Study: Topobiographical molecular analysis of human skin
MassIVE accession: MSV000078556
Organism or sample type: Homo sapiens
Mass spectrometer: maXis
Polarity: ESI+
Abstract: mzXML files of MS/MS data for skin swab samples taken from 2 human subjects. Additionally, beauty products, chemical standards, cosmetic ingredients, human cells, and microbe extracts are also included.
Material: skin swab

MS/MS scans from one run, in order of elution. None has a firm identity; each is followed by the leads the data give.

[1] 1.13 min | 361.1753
105.031|25 "C7H5O+"
106.037|3
116.057|2
149.020|2
151.094|2
163.074|100 "C10H11O2+"
164.076|16
177.091|2
233.150|2
243.096|4 "C10H15N2O5+"
302.115|2
321.109|3
343.151|2
343.181|2
What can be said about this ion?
Best ion formula, uncertain: C19H25N2O5+. This ion alone may not settle the call. (p = 0.55)

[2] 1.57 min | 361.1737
105.032|35 "C7H5O+"
106.035|5
107.038|2
116.052|3
139.044|2
149.021|3
163.074|100 "C10H11O2+"
164.077|14
165.077|2
183.078|2
232.072|2
335.071|3
359.148|2
What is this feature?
Best ion formula, uncertain: C19H25N2O5+. This ion alone may not settle the call. (p = 0.55)

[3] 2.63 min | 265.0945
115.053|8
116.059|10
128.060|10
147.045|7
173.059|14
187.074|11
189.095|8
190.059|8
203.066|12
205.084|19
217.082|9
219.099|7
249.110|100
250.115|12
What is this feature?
Best ion formula, uncertain: C16H13N2O2+. A better scan would help confirm this. Some main peaks are unassigned, so the spectrum may be mixed.

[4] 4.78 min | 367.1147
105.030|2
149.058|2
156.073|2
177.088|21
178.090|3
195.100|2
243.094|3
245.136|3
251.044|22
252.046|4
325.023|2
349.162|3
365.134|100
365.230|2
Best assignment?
Best ion formula, uncertain: C19H20NaO6+. This ion alone may not settle the call. Some main peaks are unassigned, so the spectrum may be mixed.

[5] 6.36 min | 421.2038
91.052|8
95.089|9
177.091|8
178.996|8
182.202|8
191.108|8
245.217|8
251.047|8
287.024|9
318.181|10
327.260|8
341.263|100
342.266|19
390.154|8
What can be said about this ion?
Best ion formula, uncertain: C24H26FN4O2+. Some main peaks are unassigned, so the spectrum may be mixed.

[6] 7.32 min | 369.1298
105.032|100
123.043|16 "C7H7O2+"
160.991|12
177.088|75
178.091|24
185.008|28 "C7H5O6+"
197.043|12
239.056|31 "C11H11O6+"
257.066|13
258.068|15
275.075|49
361.092|27
363.108|16
367.134|15
What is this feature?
Best ion formula, uncertain: C19H22NaO6+. (p = 0.60)

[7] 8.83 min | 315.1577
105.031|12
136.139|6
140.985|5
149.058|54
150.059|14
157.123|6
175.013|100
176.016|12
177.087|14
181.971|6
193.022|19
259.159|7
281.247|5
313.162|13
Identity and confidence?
Best ion formula, uncertain: C19H23O4+. Possibly formed in the source. Some main peaks are unassigned, so the spectrum may be mixed.
